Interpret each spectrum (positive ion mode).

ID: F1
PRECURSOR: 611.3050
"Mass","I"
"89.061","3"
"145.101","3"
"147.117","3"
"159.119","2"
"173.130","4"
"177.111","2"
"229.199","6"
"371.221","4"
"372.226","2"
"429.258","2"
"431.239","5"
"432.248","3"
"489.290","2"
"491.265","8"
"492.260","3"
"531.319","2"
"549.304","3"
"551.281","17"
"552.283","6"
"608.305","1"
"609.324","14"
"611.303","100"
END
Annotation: Ion formula probably C29H48NaO12+. This scan alone may not settle the call. Retention 359 s.
Assigned peaks: 611.303 precursor; 551.281 C27H44NaO10+; 549.304 C28H46NaO9+; 491.265 C27H39O8+; 489.290 C21H45O12+; 432.248 C23H37NaO6+•; 431.239 C23H36NaO6+; 429.258 C24H38NaO5+; 372.226 C21H33NaO4+•; 177.111 C8H17O4+; 147.117 C11H15+; 145.101 C11H13+

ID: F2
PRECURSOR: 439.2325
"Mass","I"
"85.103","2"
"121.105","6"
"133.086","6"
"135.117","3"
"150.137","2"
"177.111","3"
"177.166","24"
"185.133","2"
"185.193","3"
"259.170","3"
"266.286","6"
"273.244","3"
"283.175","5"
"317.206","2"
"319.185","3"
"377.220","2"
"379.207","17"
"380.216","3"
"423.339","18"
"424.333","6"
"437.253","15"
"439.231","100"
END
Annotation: Ion formula probably C21H36NaO8+. This scan alone may not settle the call. Retention 357 s.

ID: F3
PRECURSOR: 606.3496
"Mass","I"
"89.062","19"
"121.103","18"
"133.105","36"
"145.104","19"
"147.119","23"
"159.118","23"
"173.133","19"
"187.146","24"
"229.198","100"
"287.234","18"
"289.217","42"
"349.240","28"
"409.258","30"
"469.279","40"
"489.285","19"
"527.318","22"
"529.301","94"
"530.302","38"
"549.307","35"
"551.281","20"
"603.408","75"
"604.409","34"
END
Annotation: Ion formula probably C29H52NO12+. This scan alone may not settle the call. Much of the strong signal is not assigned to this ion. Retention 358 s.

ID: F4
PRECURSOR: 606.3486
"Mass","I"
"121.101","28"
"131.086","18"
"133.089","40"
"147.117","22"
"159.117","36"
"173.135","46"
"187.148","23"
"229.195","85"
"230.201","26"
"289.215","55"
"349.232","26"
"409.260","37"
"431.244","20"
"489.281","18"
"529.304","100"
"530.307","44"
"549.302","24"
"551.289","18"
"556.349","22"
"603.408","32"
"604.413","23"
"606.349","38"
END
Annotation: Ion formula probably C29H52NO12+. This scan alone may not settle the call. Retention 361 s.
Assigned peaks: 606.349 precursor; 489.281 C28H41O7+; 289.215 C19H29O2+; 229.195 C17H25+; 187.148 C14H19+; 159.117 C12H15+; 147.117 C11H15+; 121.101 C9H13+

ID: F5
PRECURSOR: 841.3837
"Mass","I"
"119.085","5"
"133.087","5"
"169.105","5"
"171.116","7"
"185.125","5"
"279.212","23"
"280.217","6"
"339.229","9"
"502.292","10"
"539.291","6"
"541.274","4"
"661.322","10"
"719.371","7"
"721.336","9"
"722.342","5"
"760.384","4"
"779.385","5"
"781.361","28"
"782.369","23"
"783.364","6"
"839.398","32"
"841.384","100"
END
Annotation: Ion formula probably C39H62NaO18+. Another ion of the same compound would help confirm this. Retention 360 s.
Assigned peaks: 841.384 precursor; 781.361 C37H58NaO16+; 779.385 C38H60NaO15+; 721.336 C35H54NaO14+; 719.371 C31H59O18+; 541.274 C29H42NaO8+; 502.292 C29H42O7+•; 279.212 C21H27+; 171.116 C13H15+; 119.085 C9H11+

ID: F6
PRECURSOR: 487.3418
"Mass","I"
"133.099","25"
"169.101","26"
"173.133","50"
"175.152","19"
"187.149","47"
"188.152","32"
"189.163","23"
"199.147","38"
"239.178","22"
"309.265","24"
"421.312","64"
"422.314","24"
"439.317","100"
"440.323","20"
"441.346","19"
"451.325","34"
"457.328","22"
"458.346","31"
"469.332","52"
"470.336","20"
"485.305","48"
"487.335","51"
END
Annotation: Precursor loses H2O to 469.332. Low-mass fragments fit 169.101 C13H13+. Retention 361 s.

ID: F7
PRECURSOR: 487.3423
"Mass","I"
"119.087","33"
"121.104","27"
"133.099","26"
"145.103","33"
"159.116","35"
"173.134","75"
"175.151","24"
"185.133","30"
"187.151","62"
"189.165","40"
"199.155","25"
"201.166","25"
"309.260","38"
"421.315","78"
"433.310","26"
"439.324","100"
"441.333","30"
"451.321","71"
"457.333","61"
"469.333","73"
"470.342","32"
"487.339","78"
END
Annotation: Composition C30H47O5+; not identified further. Retention 363 s.

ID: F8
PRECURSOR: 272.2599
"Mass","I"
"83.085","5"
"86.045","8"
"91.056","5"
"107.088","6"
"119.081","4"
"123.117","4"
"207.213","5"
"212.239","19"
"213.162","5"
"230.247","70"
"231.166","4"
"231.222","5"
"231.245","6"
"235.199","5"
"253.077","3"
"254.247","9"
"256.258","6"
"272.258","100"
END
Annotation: Likely formula C16H33NO2 ([M+H]+, ion C16H34NO2+). This scan alone may not settle the call. Retention 361 s.
Possible structures for C16H33NO2 [M+H]+ (probability): 0.06 CC(=O)NCCCCCCCCCCCCCCO (in silico); 0.04 CCCCCCCCCCCCC(CO)NC(C)=O (in silico); 0.90 not listed
Assigned peaks: 272.258 precursor; 254.247 C16H32NO+; 230.247 C14H32NO+; 123.117 C9H15+; 83.085 C6H11+

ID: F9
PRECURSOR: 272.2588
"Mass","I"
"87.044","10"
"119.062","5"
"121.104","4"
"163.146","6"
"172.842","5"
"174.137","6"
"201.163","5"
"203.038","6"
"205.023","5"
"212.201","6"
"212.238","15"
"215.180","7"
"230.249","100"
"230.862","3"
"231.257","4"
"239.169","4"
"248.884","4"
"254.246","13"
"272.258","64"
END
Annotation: Composition C16H34NO2+; not identified further. This scan alone may not settle the call. Retention 361 s.

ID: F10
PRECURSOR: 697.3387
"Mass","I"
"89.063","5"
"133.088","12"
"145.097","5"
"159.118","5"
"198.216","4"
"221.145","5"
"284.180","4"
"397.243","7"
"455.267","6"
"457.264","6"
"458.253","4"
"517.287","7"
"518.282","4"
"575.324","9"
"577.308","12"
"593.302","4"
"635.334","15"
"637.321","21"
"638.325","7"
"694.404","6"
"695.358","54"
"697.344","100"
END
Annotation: Ion formula probably C33H54NaO14+. This scan alone may not settle the call. Retention 363 s.

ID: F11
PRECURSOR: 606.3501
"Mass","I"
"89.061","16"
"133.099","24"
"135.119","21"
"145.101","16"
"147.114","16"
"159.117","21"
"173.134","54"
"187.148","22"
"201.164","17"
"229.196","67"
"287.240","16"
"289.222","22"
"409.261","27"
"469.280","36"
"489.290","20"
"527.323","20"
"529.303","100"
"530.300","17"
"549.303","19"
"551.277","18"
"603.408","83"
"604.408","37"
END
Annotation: Ion formula probably C29H52NO12+. This scan alone may not settle the call. Retention 359 s.

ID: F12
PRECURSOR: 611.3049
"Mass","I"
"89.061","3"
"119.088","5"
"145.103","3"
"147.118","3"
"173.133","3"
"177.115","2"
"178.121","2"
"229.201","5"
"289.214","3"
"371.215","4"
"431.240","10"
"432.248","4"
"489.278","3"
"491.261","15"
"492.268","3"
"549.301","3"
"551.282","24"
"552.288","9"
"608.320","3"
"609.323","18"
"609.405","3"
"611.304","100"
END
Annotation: Ion formula probably C29H48NaO12+. This scan alone may not settle the call. Retention 358 s.
Assigned peaks: 611.304 precursor; 551.282 C27H44NaO10+; 549.301 C28H46NaO9+; 432.248 C23H37NaO6+•; 431.240 C23H36NaO6+; 173.133 C13H17+

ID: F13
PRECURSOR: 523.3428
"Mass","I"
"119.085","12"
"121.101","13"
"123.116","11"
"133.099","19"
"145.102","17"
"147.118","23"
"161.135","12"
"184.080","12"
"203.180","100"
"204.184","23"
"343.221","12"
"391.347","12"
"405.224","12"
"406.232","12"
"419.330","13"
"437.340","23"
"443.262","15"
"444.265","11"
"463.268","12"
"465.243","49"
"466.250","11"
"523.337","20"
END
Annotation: Precursor loses C3H2O3 to 437.340. Low-mass fragments fit 121.101 C9H13+, 119.085 C9H11+. Retention 363 s.

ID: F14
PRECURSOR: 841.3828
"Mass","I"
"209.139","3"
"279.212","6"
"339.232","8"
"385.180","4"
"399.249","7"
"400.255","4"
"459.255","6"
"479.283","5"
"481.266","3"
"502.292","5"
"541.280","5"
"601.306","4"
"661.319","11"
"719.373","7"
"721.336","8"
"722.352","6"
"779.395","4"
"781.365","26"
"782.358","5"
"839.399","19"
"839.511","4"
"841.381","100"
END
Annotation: Ion formula probably C39H62NaO18+. Another ion of the same compound would help confirm this. Retention 361 s.
Assigned peaks: 841.381 precursor; 781.365 C39H57O16+; 722.352 C37H54O14+•; 721.336 C35H54NaO14+; 661.319 C33H50NaO12+; 541.280 C22H46NaO13+; 502.292 C29H42O7+•; 481.266 C22H41O11+; 399.249 C23H36NaO4+; 385.180 C26H25O3+; 339.232 C23H31O2+; 209.139 C9H21O5+

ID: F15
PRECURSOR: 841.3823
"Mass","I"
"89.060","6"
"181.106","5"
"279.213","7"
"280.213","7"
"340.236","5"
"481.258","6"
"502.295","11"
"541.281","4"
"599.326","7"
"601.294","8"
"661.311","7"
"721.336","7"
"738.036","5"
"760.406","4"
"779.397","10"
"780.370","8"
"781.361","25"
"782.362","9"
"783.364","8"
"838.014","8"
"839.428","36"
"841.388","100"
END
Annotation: Precursor loses C2H4O2 to 781.361. Low-mass fragments fit 89.060 C4H9O2+. Retention 360 s.

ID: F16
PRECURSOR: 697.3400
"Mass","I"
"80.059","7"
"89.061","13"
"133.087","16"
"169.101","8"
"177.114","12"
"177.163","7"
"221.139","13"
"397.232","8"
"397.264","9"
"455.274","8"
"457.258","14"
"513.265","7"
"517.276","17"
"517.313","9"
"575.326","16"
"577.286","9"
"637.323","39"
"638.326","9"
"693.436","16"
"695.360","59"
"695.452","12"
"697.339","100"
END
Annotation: Ion formula probably C33H54NaO14+. This scan alone may not settle the call. Retention 358 s.
Assigned peaks: 697.339 precursor; 637.323 C33H49O12+; 577.286 C27H45O13+; 575.326 C25H51O14+; 517.276 C27H42NaO8+; 457.258 C25H38NaO6+; 455.274 C26H40NaO5+; 397.232 C23H34NaO4+; 221.139 C10H21O5+; 177.163 C13H21+; 169.101 C13H13+

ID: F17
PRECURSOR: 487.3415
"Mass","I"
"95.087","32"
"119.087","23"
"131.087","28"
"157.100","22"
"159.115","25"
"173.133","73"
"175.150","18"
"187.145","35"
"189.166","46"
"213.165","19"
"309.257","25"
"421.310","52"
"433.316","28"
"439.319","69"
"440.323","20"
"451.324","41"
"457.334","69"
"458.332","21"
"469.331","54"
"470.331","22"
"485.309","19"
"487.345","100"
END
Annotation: Precursor loses H2O to 469.331. Low-mass fragments fit 157.100 C12H13+. Retention 361 s.

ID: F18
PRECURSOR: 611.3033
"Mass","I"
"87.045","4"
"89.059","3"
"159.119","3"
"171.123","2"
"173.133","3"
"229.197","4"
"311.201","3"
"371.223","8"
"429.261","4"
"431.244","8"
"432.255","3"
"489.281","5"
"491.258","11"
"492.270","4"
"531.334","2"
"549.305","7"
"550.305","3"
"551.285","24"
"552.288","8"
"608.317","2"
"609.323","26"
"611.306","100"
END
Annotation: Ion formula probably C29H48NaO12+. This scan alone may not settle the call. Retention 357 s.
Assigned peaks: 611.306 precursor; 549.305 C28H46NaO9+; 491.258 C25H40NaO8+; 489.281 C26H42NaO7+; 311.201 C21H27O2+; 173.133 C13H17+; 89.059 C4H9O2+; 87.045 C4H7O2+

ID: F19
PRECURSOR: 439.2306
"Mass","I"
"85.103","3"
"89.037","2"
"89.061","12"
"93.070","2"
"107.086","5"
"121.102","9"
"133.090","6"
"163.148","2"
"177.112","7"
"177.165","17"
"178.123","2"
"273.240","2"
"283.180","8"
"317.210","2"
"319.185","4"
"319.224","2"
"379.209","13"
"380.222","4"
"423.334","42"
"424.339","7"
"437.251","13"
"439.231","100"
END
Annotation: Ion formula probably C21H36NaO8+. Retention 356 s.

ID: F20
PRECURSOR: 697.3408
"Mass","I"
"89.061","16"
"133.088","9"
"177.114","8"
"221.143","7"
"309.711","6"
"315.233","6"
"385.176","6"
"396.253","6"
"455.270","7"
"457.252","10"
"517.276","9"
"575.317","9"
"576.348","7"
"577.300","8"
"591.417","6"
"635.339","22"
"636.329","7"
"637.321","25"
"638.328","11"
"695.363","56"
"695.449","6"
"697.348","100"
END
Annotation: Precursor loses C2H4O2 to 637.321, C6H12O6 to 517.276. Retention 360 s.

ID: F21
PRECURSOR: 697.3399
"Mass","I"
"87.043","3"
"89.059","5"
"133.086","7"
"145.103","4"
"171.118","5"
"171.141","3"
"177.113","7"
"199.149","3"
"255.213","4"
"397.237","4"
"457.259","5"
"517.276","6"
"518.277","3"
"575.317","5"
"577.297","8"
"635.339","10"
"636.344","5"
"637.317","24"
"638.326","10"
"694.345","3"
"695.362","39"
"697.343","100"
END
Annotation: Ion formula probably C33H54NaO14+. This scan alone may not settle the call. Retention 364 s.
Assigned peaks: 697.343 precursor; 637.317 C31H50NaO12+; 636.344 C32H53NaO11+•; 635.339 C32H52NaO11+; 517.276 C27H42NaO8+; 397.237 C23H34NaO4+; 89.059 C4H9O2+; 87.043 C4H7O2+

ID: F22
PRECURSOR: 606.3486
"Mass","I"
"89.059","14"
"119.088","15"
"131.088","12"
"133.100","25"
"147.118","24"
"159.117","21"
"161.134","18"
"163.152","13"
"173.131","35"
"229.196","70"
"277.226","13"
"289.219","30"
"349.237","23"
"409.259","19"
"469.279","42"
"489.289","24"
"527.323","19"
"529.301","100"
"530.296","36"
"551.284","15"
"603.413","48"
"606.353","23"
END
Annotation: Ion formula probably C29H52NO12+. This scan alone may not settle the call. Retention 360 s.
Assigned peaks: 606.353 precursor; 530.296 C26H44NO10+; 529.301 C27H45O10+; 527.323 C28H47O9+; 489.289 C21H45O12+; 469.279 C25H41O8+; 409.259 C23H37O6+; 349.237 C21H33O4+; 173.131 C13H17+; 159.117 C12H15+; 89.059 C4H9O2+

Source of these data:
Source: Homo sapiens
Acquired on: maXis impact HD
Study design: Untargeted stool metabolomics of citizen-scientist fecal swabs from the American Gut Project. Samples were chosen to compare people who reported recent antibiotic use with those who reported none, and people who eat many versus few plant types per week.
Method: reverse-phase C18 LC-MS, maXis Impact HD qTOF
Extract: 90% ethanol-water
Material: stool (fecal swab)
Title: American Gut Phase 1 - Metabolomics
